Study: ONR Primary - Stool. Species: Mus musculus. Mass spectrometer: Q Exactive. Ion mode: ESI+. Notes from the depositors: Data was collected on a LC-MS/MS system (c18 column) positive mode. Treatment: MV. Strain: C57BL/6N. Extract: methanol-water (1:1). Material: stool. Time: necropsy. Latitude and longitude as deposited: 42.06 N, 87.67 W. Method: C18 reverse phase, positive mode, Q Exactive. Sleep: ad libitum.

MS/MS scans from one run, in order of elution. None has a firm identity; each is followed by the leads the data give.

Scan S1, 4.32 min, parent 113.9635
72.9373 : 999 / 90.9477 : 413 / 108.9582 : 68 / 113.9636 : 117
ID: Reads as iron adduct ion (FeC2H4NO+).

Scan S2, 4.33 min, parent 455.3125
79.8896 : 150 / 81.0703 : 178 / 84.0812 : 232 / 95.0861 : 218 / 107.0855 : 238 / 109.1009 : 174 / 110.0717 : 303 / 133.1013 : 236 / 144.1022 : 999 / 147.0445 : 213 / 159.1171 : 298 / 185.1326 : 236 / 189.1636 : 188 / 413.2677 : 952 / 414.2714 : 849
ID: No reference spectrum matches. No confident formula. Small ions: 159.1171 C12H15+, 144.1022 C7H14NO2+, 133.1013 C10H13+, 109.1009 C8H13+, 107.0855 C8H11+, 95.0861 C7H11+, 84.0812 C5H10N+, 81.0703 C6H9+. Often a marker: 84.0812 (lysine or pipecolate immonium); isomers are possible.

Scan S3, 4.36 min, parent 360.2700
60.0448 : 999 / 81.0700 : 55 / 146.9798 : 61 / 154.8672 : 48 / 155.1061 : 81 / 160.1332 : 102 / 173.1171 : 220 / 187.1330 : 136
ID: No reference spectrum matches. No confident formula. Small ions: 160.1332 C8H18NO2+, 81.0700 C6H9+, 60.0448 C2H6NO+.

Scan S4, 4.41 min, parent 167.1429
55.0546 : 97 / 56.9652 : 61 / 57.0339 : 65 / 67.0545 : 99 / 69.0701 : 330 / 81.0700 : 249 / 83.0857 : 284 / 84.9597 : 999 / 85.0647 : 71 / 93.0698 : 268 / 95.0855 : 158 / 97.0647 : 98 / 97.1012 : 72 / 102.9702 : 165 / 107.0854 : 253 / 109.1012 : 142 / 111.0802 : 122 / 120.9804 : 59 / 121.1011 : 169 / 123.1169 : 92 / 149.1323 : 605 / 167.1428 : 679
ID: Ion formula C11H19O+; adduct and structure open.
Assigned peaks: m/z 167.1428 precursor; m/z 149.1323 C11H17+ (loss of H2O); m/z 123.1169 C9H15+ (loss of C2H4O); m/z 121.1011 C9H13+ (loss of C2H6O); m/z 111.0802 C7H11O+ (loss of C4H8); m/z 109.1012 C8H13+ (loss of C3H6O); m/z 107.0854 C8H11+ (loss of C3H8O); m/z 97.1012 C7H13+ (loss of C4H6O); m/z 97.0647 C6H9O+ (loss of C5H10); m/z 95.0855 C7H11+ (loss of C4H8O); m/z 93.0698 C7H9+ (loss of C4H10O); m/z 85.0647 C5H9O+ (loss of C6H10); m/z 83.0857 C6H11+ (loss of C5H8O); m/z 81.0700 C6H9+ (loss of C5H10O); m/z 69.0701 C5H9+ (loss of C6H10O); m/z 67.0545 C5H7+ (loss of C6H12O); m/z 57.0339 C3H5O+ (loss of C8H14); m/z 55.0546 C4H7+ (loss of C7H12O)

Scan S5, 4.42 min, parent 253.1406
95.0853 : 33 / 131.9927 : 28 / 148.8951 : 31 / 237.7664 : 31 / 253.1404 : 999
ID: Ion formula probably C12H22NaO4+.

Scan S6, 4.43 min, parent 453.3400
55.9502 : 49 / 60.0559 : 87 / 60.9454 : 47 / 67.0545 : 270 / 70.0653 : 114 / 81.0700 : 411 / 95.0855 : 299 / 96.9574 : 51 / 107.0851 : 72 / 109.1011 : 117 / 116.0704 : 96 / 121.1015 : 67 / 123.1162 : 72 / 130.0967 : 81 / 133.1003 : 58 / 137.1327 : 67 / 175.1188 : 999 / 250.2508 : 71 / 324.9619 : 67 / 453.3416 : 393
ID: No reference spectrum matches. No confident formula. Small ions: 137.1327 C10H17+, 130.0967 C5H12N3O+, 123.1162 C9H15+, 121.1015 C9H13+, 116.0704 C5H10NO2+, 109.1011 C8H13+, 107.0851 C8H11+, 95.0855 C7H11+, 81.0700 C6H9+, 70.0653 C4H8N+, 67.0545 C5H7+.

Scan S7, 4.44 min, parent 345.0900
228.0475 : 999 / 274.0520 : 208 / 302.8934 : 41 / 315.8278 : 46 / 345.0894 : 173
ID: C17H17N2O4S+; most likely C17H16N2O4S as [M+H]+. No structure assigned. A better scan would help confirm this.
Assigned peaks: m/z 345.0894 precursor; m/z 274.0520 C14H12NO3S+ (loss of C3H5NO); m/z 228.0475 C13H10NOS+ (loss of C4H7NO3)

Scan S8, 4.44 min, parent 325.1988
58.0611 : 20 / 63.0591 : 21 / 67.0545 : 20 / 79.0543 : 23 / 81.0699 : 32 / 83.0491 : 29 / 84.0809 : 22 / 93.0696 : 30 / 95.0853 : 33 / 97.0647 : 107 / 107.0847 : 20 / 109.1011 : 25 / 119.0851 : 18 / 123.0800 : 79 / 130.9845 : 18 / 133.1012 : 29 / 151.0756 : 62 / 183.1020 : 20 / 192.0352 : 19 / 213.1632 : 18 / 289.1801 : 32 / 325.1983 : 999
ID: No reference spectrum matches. No confident formula. Small ions: 133.1012 C10H13+, 119.0851 C9H11+, 109.1011 C8H13+, 97.0647 C6H9O+, 95.0853 C7H11+, 93.0696 C7H9+, 84.0809 C5H10N+, 83.0491 C5H7O+, 81.0699 C6H9+, 79.0543 C6H7+, 67.0545 C5H7+. Often a marker: 84.0809 (lysine or pipecolate immonium); isomers are possible.

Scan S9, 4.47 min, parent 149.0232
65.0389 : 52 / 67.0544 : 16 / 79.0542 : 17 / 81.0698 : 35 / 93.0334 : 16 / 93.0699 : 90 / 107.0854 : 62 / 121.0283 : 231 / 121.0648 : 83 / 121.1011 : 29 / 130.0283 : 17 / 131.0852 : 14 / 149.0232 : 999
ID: Ion formula C8H5O3+; adduct and structure open.

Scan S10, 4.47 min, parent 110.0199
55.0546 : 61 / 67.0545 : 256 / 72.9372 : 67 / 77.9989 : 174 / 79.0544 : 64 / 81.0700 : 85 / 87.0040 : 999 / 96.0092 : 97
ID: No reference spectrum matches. No confident formula.

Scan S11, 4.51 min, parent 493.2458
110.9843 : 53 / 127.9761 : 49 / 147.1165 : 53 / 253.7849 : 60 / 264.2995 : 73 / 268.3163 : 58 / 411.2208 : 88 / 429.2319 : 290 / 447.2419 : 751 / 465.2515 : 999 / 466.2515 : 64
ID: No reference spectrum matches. Ranked ion formulas (unconfirmed): C23H43O7P2+ (score 0.20, explains 72%). Precursor loses CO to 465.2515, CH2O2 to 447.2419. Small ions: 147.1165 C11H15+.

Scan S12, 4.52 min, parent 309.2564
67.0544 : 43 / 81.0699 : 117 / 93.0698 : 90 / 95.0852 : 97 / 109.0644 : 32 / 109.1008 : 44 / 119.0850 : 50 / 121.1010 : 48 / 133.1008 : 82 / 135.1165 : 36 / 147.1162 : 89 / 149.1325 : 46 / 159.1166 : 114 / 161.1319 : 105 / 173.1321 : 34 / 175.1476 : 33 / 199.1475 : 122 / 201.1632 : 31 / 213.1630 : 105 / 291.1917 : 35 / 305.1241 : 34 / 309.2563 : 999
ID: Ion formula probably C23H33+. Another ion of the same compound would help confirm this.
Assigned peaks: m/z 309.2563 precursor; m/z 213.1630 C16H21+ (loss of C7H12); m/z 201.1632 C15H21+ (loss of C8H12); m/z 199.1475 C15H19+ (loss of C8H14); m/z 175.1476 C13H19+ (loss of C10H14); m/z 173.1321 C13H17+ (loss of C10H16); m/z 161.1319 C12H17+ (loss of C11H16); m/z 159.1166 C12H15+ (loss of C11H18); m/z 149.1325 C11H17+ (loss of C12H16); m/z 147.1162 C11H15+ (loss of C12H18); m/z 135.1165 C10H15+ (loss of C13H18); m/z 133.1008 C10H13+ (loss of C13H20); m/z 121.1010 C9H13+ (loss of C14H20); m/z 119.0850 C9H11+ (loss of C14H22); m/z 109.1008 C8H13+; m/z 95.0852 C7H11+; m/z 93.0698 C7H9+; m/z 81.0699 C6H9+; m/z 67.0544 C5H7+

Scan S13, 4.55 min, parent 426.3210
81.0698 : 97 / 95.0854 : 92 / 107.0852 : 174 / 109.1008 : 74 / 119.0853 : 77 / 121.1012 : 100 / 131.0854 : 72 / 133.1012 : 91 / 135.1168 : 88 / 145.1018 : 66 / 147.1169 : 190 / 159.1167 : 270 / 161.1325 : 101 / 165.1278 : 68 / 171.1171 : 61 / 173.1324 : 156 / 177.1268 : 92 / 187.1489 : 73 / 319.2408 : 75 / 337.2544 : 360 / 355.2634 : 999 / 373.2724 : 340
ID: [M+NH4]+ of C24H40O5, probably Muricholic acid, CC(CCC(=O)O)C1CCC2C3C(O)C(O)C4CC(O)CCC4(C)C3CCC12C. Class: Steroids and steroid derivatives.
Assigned peaks: m/z 373.2724 C24H37O3+ (loss of 2 H2O + NH3); m/z 355.2634 C24H35O2+ (loss of H9NO3); m/z 187.1489 C14H19+; m/z 177.1268 C12H17O+; m/z 173.1324 C13H17+; m/z 171.1171 C13H15+; m/z 165.1278 C11H17O+; m/z 161.1325 C12H17+; m/z 159.1167 C12H15+; m/z 147.1169 C11H15+; m/z 145.1018 C11H13+; m/z 135.1168 C10H15+; m/z 133.1012 C10H13+; m/z 131.0854 C10H11+; m/z 121.1012 C9H13+; m/z 119.0853 C9H11+; m/z 109.1008 C8H13+; m/z 107.0852 C8H11+; m/z 95.0854 C7H11+; m/z 81.0698 C6H9+
Chance of each structure for C24H40O5 [M+NH4]+: Muricholic acid, CC(CCC(=O)O)C1CCC2C3C(O)C(O)C4CC(O)CCC4(C)C3CCC12C: 0.71; CC(CCC(=O)O)C1CCC2C3C(O)CC4CC(O)CCC4(C)C3C(O)CC12C: 0.05; something else: 0.24

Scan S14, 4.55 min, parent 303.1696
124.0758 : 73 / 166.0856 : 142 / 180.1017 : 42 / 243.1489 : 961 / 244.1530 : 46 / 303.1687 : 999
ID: [M+H]+ of C17H22N2O3; a weak lead is CCC1=C(C)C(=O)NC1=Cc1[nH]c(C)c(CCC(=O)O)c1C or something close to it. Class: Tetrapyrroles and derivatives.
Assigned peaks: m/z 303.1687 precursor; m/z 243.1489 C15H19N2O+ (loss of C2H4O2); m/z 180.1017 C10H14NO2+ (loss of C7H9NO); m/z 166.0856 C9H12NO2+ (loss of C8H11NO); m/z 124.0758 C7H10NO+ (loss of C10H13NO2)
Chance of each structure for C17H22N2O3 [M+H]+: CCC1=C(C)C(=O)NC1=Cc1[nH]c(C)c(CCC(=O)O)c1C: 0.29; CCC1=C(CC)C(=Cc2[nH]cc(CCC(=O)O)c2C)NC1=O: 0.05; CCC1=C(C)C(=O)NC1=Cc1cc(C)c(CCCC(=O)O)[nH]1: 0.04; something else: 0.62

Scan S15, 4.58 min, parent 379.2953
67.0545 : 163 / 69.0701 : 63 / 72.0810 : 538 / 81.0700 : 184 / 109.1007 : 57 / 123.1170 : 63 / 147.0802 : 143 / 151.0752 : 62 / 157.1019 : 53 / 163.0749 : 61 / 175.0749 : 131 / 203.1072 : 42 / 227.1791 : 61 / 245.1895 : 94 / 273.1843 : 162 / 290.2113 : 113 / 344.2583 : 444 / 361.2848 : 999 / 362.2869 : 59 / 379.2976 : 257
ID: C22H39N2O3+; most likely C22H38N2O3 as [M+H]+. No structure assigned.
Assigned peaks: m/z 379.2976 precursor; m/z 361.2848 C22H37N2O2+ (loss of H2O); m/z 344.2583 C22H34NO2+ (loss of H2O + NH3); m/z 290.2113 C18H28NO2+ (loss of C4H11NO); m/z 245.1895 C17H25O+ (loss of C5H14N2O2); m/z 203.1072 C13H15O2+ (loss of C9H24N2O); m/z 175.0749 C11H11O2+; m/z 163.0749 C10H11O2+; m/z 157.1019 C12H13+; m/z 151.0752 C9H11O2+; m/z 147.0802 C10H11O+; m/z 123.1170 C9H15+; m/z 109.1007 C8H13+; m/z 81.0700 C6H9+; m/z 72.0810 C4H10N+; m/z 69.0701 C5H9+; m/z 67.0545 C5H7+

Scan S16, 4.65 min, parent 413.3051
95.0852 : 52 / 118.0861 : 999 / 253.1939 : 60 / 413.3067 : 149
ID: Ion formula probably C27H41O3+. Another ion of the same compound would help confirm this. Much of the strong signal is not assigned to this ion.

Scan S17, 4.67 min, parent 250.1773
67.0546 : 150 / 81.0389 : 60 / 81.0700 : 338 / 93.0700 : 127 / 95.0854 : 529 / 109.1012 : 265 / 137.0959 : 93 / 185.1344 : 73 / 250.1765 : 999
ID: C13H25NNaO2+; most likely C13H25NO2 as [M+Na]+. No structure assigned. Another ion of the same compound would help confirm this.
Assigned peaks: m/z 250.1765 precursor; m/z 137.0959 C9H13O+ (loss of C4H12NNaO); m/z 109.1012 C8H13+ (loss of C5H12NNaO2); m/z 95.0854 C7H11+ (loss of C6H14NNaO2); m/z 93.0700 C7H9+ (loss of C6H16NNaO2); m/z 81.0700 C6H9+ (loss of C7H16NNaO2); m/z 67.0546 C5H7+ (loss of C8H18NNaO2)

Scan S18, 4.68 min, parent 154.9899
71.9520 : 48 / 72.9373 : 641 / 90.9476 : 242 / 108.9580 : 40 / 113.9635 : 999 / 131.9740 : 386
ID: Reads as inorganic or metal-containing ion.

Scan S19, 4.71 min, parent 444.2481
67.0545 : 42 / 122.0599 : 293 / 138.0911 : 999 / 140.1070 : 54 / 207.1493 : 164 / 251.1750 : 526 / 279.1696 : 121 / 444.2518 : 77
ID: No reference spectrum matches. Ranked ion formulas (unconfirmed): C24H34N3O5+ (score 0.84, explains 95%). If right, neutral C24H33N3O5, [M+H]+. If C24H34N3O5+: fragments: 279.1696 C15H23N2O3+, 251.1750 C14H23N2O2+, 207.1493 C12H19N2O+, 140.1070 C8H14NO+, 138.0911 C8H12NO+, 122.0599 C7H8NO+, 67.0545 C5H7+.

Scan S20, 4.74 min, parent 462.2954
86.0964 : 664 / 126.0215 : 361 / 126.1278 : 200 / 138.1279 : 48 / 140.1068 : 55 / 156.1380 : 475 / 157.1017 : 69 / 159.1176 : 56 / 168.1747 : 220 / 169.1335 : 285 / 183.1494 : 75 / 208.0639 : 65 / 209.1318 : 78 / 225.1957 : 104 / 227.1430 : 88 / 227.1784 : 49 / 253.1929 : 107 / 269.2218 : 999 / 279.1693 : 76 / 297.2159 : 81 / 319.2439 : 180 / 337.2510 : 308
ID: C25H40N3O5+; most likely C25H39N3O5 as [M+H]+. No structure assigned. A better scan would help confirm this.
Assigned peaks: m/z 297.2159 C16H29N2O3+ (loss of C9H11NO2); m/z 279.1693 C15H23N2O3+ (loss of C10H17NO2); m/z 269.2218 C15H29N2O2+ (loss of C10H11NO3); m/z 227.1784 C17H23+; m/z 227.1430 C16H19O+; m/z 225.1957 C13H25N2O+; m/z 209.1318 C16H17+; m/z 183.1494 C10H19N2O+; m/z 169.1335 C9H17N2O+; m/z 168.1747 C11H22N+; m/z 159.1176 C12H15+; m/z 157.1017 C12H13+; m/z 156.1380 C9H18NO+; m/z 140.1068 C8H14NO+; m/z 138.1279 C9H16N+; m/z 126.1278 C8H16N+; m/z 86.0964 C5H12N+

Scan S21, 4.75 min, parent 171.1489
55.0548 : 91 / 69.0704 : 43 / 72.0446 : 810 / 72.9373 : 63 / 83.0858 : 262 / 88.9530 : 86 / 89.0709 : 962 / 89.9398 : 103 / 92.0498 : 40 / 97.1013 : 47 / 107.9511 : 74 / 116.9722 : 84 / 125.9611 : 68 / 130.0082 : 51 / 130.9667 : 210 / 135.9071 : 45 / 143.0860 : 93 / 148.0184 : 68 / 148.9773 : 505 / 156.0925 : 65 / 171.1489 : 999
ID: C9H19N2O+; most likely C9H18N2O as [M+H]+. No structure assigned.
Assigned peaks: m/z 171.1489 precursor; m/z 97.1013 C7H13+ (loss of C2H6N2O); m/z 92.0498 C6H6N+ (loss of C3H13NO); m/z 89.0709 C3H9N2O+ (loss of C6H10); m/z 83.0858 C6H11+ (loss of C3H8N2O); m/z 72.0446 C3H6NO+ (loss of C6H13N); m/z 69.0704 C5H9+ (loss of C4H10N2O); m/z 55.0548 C4H7+ (loss of C5H12N2O)
Chance of each structure for C9H18N2O [M+H]+: 3-Cyclohexyl-1,1-dimethylurea, CN(C)C(=O)NC1CCCCC1: 0.34; something else: 0.66

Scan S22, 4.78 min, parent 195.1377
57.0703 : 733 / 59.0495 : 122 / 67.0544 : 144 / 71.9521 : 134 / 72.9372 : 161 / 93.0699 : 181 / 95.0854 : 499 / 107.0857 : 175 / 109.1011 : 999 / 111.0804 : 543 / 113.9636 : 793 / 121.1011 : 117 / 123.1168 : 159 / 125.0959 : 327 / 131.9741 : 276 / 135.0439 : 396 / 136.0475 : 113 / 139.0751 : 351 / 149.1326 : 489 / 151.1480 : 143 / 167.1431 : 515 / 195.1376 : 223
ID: C12H19O2+; most likely C12H18O2 as [M+H]+. No structure assigned.
Assigned peaks: m/z 195.1376 precursor; m/z 167.1431 C11H19O+ (loss of CO); m/z 151.1480 C11H19+ (loss of CO2); m/z 149.1326 C11H17+ (loss of CH2O2); m/z 139.0751 C8H11O2+ (loss of C4H8); m/z 125.0959 C8H13O+ (loss of C4H6O); m/z 123.1168 C9H15+ (loss of C3H4O2); m/z 121.1011 C9H13+ (loss of C3H6O2); m/z 111.0804 C7H11O+ (loss of C5H8O); m/z 109.1011 C8H13+ (loss of C4H6O2); m/z 107.0857 C8H11+ (loss of C4H8O2); m/z 95.0854 C7H11+ (loss of C5H8O2); m/z 93.0699 C7H9+ (loss of C5H10O2); m/z 67.0544 C5H7+ (loss of C7H12O2); m/z 59.0495 C3H7O+ (loss of C9H12O); m/z 57.0703 C4H9+ (loss of C8H10O2)
